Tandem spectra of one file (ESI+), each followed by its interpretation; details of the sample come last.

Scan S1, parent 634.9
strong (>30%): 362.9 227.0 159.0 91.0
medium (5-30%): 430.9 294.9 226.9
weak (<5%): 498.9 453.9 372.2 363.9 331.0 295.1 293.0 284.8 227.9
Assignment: Reads as inorganic or metal-containing ion. It comes off at 7.7 min.

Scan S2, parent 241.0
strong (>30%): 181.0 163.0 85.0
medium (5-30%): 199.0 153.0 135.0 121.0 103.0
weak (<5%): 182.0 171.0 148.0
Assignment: Reads as inorganic or metal-containing ion. It comes off at 8.0 min.

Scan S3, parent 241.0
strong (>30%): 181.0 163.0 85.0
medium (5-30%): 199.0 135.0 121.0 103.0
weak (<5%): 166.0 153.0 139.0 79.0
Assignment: Reads as inorganic or metal-containing ion. It comes off at 8.0 min.

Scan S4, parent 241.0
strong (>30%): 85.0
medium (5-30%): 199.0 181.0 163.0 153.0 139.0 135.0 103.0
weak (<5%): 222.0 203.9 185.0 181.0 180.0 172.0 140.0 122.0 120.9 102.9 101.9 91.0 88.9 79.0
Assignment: Reads as inorganic or metal-containing ion. It comes off at 8.2 min.

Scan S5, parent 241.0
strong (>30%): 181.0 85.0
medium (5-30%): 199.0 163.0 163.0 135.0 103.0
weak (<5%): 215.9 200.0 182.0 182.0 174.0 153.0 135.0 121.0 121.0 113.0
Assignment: Reads as inorganic or metal-containing ion. It comes off at 8.3 min.

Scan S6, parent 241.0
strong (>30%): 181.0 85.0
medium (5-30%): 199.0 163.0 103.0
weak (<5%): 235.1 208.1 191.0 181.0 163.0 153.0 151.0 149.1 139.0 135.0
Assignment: Reads as inorganic or metal-containing ion. It comes off at 8.3 min.

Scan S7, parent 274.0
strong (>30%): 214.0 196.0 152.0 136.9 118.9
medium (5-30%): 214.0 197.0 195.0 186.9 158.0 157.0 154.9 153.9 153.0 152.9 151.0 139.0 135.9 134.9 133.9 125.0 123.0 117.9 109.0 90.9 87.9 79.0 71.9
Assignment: Reads as inorganic or metal-containing ion. It comes off at 8.3 min.

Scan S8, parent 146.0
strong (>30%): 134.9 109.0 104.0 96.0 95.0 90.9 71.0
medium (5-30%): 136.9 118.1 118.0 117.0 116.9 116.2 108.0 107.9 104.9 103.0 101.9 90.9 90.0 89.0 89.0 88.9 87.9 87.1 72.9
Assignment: Reads as inorganic or metal-containing ion. It comes off at 8.4 min.

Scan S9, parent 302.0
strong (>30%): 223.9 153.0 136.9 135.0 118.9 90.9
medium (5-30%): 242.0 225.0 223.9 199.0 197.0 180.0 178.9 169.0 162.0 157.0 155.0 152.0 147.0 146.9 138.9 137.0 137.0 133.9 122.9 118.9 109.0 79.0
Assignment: Reads as inorganic or metal-containing ion. It comes off at 8.5 min.

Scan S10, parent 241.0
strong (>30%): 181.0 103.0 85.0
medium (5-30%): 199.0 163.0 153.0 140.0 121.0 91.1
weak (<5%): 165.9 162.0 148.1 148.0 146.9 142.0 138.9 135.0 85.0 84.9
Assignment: Reads as inorganic or metal-containing ion. It comes off at 8.5 min.

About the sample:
Acquired on: Maxis II HD Bruker q-TOF
Preparation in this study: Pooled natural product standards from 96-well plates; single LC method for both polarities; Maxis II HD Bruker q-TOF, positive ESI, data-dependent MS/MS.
Run type: standard
Dataset: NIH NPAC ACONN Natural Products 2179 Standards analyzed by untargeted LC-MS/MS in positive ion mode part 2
